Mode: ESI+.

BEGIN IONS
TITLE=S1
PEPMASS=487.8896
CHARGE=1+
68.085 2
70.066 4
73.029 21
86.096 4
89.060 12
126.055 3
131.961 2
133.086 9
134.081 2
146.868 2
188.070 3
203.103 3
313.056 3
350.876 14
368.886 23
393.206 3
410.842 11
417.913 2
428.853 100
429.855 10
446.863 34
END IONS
Reads as inorganic or metal-containing ion. Confidence 0.80. Eluted at 0.9 min.

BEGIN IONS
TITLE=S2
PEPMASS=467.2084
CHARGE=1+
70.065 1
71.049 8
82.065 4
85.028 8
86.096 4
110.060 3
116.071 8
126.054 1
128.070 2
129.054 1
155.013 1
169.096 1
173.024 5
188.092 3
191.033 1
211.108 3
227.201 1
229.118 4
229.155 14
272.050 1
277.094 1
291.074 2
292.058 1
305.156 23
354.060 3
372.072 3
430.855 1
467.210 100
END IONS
Mass differences fit C6H10O5 to 305.156. By mass alone: 116.071 C5H10NO2+, 85.028 C4H5O2+, 71.049 C4H7O+. No formula scored well. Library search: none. Eluted at 0.9 min.

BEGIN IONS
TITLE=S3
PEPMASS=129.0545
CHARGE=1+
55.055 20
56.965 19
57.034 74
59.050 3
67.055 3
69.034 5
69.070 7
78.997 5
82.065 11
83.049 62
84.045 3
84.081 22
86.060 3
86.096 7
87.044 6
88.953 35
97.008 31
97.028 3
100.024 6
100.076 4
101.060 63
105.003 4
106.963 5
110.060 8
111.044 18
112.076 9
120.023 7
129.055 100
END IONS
Mass differences fit H2O to 111.044, CO to 101.060, CH2O2 to 83.049, C2H2O3 to 55.055. By mass alone: 101.060 C5H9O2+, 83.049 C5H7O+, 57.034 C3H5O+. No formula scored well. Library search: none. Eluted at 0.9 min.

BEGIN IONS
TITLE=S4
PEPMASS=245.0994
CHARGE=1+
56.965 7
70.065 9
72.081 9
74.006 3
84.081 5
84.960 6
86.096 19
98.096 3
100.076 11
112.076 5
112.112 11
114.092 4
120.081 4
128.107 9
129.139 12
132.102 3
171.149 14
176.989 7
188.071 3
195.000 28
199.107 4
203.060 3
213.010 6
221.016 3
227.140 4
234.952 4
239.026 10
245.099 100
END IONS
By mass alone: 100.076 C5H10NO+, 86.096 C5H12N+, 72.081 C4H10N+. No formula scored well. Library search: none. Eluted at 0.9 min.

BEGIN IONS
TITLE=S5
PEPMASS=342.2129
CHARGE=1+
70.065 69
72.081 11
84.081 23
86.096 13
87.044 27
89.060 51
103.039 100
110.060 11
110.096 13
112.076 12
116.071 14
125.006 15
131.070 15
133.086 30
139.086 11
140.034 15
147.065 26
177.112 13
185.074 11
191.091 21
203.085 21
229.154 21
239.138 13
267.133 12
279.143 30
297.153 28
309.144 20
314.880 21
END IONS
Tentative composition C14H32NO8+. Confidence 0.81. Eluted at 0.9 min.

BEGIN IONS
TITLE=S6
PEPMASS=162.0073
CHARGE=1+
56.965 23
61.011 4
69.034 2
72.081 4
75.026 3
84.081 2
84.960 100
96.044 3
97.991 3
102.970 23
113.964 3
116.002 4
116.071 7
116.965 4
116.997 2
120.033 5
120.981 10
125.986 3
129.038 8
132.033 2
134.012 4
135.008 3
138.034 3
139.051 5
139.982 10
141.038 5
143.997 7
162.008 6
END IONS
Reads as metal adduct ion. Confidence 0.64. Eluted at 0.9 min.

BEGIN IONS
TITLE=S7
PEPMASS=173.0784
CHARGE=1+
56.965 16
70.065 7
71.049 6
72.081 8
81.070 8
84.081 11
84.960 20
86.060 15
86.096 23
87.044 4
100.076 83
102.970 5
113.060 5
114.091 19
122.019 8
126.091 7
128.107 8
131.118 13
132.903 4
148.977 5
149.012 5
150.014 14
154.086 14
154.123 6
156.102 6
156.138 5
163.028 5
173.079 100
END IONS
By mass alone: 100.076 C5H10NO+, 70.065 C4H8N+. No formula scored well. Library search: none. Eluted at 0.9 min.

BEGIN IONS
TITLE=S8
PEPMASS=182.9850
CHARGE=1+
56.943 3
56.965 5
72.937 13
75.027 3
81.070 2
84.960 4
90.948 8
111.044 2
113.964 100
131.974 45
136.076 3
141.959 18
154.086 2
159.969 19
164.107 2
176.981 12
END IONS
Reads as inorganic or metal-containing ion. Confidence 0.80. Eluted at 0.9 min.

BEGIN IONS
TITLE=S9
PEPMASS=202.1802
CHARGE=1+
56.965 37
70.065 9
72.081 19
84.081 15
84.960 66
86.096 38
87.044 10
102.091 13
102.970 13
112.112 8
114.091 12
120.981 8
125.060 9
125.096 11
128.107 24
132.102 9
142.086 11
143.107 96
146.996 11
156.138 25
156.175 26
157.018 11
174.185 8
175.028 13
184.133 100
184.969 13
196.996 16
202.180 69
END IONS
Mass differences fit CH2O2 to 156.175, C2H6O to 156.138, C3H9N to 143.107. Tentative composition C11H24NO2+. Eluted at 1.0 min.

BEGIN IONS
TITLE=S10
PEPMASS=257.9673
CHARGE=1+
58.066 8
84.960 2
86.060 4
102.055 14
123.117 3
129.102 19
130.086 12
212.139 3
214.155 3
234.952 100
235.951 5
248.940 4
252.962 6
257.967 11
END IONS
No formula scored well. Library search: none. Eluted at 1.0 min.

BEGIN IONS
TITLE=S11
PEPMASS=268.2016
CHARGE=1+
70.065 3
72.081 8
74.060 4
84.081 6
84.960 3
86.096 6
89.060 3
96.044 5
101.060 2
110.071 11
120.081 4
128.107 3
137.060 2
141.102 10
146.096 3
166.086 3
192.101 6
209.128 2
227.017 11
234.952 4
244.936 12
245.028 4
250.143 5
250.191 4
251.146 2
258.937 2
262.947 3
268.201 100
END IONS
Mass differences fit H2O to 250.191, C3H9N to 209.128. Likely formula C14H25N3O2 ([M+H]+, ion C14H26N3O2+). A better scan would help confirm this. Confidence 0.72. Eluted at 1.0 min.

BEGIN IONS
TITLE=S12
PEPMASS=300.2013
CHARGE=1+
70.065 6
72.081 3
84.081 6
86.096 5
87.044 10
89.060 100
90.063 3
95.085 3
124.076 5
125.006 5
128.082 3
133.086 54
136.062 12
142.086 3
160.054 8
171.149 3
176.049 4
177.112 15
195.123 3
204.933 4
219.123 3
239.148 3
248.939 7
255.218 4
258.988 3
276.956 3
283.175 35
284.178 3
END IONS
Mass differences fit NH3 to 283.175. [M+NH4]+ of C12H26O7; probably Hexaethylene glycol, OCCOCCOCCOCCOCCOCCO or a near isomer. Class: Organooxygen compounds. Confidence 0.79. Eluted at 1.0 min.
Candidates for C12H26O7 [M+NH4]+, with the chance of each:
Hexaethylene glycol, OCCOCCOCCOCCOCCOCCO, p=46%
none of these, p=54%

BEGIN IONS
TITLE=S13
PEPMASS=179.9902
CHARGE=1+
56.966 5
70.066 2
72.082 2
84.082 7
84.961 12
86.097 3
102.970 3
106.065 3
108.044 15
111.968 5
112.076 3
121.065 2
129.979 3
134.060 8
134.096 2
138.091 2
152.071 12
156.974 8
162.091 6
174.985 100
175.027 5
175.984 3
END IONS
No formula scored well. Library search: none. Eluted at 1.0 min.

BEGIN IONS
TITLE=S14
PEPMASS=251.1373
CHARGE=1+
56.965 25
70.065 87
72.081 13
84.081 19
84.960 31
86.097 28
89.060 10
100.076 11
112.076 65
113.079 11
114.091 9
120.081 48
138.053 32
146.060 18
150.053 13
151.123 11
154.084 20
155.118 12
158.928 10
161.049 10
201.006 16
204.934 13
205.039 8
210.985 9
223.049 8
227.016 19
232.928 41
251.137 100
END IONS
Tentative composition C11H20N2NaO3+. A better scan would help confirm this. Confidence 0.73. Eluted at 1.0 min.

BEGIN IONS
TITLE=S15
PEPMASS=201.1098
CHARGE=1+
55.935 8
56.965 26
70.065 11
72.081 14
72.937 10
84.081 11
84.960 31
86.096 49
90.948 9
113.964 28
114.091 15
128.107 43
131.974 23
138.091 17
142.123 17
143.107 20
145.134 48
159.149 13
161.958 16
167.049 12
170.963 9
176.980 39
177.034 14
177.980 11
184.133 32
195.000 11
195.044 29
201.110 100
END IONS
By mass alone: 128.107 C7H14NO+, 72.081 C4H10N+, 70.065 C4H8N+. No formula scored well. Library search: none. Eluted at 1.0 min.

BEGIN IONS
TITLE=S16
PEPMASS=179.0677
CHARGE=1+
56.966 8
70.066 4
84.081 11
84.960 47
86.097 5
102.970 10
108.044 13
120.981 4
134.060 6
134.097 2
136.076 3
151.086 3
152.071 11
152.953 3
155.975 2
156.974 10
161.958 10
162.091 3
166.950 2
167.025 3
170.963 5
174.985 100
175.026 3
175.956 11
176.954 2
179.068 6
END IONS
By mass alone: 108.044 C6H6NO+. No formula scored well. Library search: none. Eluted at 1.0 min.

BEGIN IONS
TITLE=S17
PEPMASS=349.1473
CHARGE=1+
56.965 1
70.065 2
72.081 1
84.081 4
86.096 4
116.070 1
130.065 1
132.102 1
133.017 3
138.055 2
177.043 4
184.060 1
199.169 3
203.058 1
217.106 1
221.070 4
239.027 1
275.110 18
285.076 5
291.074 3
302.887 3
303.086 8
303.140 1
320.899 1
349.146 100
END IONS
By mass alone: 86.096 C5H12N+, 84.081 C5H10N+, 70.065 C4H8N+. No formula scored well. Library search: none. Eluted at 1.0 min.

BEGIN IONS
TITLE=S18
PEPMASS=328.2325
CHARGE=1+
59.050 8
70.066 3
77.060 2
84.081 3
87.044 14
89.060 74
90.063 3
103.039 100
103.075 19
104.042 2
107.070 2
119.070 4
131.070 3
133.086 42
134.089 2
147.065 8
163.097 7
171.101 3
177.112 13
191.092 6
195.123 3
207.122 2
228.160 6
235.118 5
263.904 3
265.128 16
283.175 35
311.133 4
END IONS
Mass differences fit C2H7N to 283.175. Likely formula C14H30O7 ([M+NH4]+, ion C14H34NO7+). Class: Organooxygen compounds. Confidence 0.87. Eluted at 1.0 min.
Candidates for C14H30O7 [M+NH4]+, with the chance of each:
CCOCCOCCOCCOCCOCCOCCO, p=38%
CCC(O)COCCOCCOCCOCCOCCO, p=4%
none of these, p=58%

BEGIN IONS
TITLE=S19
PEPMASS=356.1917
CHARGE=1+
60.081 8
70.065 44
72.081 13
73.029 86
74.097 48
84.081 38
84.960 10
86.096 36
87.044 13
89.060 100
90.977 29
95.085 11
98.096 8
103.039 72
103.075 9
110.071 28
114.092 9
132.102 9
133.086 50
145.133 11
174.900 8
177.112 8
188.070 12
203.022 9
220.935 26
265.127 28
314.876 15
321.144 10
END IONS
Tentative composition C15H26N5O5+. A better scan would help confirm this. Confidence 0.76. Eluted at 1.0 min.

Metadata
Organism: Homo sapiens
MS platform: Q Exactive
Study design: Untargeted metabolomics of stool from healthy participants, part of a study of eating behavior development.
Method: C18 RP-UHPLC, Q Exactive, positive mode
Material: stool
Extract: ethanol-water (9:1)
Clinical group: healthy
Data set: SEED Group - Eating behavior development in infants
Tags: Metabolomics
